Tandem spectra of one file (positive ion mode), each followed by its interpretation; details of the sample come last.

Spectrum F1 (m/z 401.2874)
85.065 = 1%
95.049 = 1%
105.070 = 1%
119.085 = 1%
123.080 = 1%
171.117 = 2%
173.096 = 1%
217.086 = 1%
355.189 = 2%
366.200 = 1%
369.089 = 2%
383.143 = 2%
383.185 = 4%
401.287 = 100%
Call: Fragments with one fitting formula: 171.117 C13H15+, 119.085 C9H11+, 105.070 C8H9+, 95.049 C6H7O+, 85.065 C5H9O+. No formula scored well. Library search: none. RT = 433 s

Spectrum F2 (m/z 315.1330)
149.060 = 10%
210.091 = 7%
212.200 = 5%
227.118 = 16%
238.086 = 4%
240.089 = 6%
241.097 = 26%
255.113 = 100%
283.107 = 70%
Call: No formula scored well. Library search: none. RT = 434 s

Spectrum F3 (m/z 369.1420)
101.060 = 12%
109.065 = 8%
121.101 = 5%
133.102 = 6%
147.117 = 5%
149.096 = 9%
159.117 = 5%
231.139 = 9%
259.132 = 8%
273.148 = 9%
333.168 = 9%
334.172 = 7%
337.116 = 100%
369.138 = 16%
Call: Fragments with one fitting formula: 159.117 C12H15+, 149.096 C10H13O+, 133.102 C10H13+, 121.101 C9H13+, 109.065 C7H9O+, 101.060 C5H9O2+. No formula scored well. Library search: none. RT = 436 s

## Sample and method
Source given for the study: environmental samples
Mass spectrometer: Q Exactive
Material: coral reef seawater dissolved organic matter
Extract: PPL solid phase extraction
Setting: coral reef
Project: Coral Reef DOM - HRAMP
MassIVE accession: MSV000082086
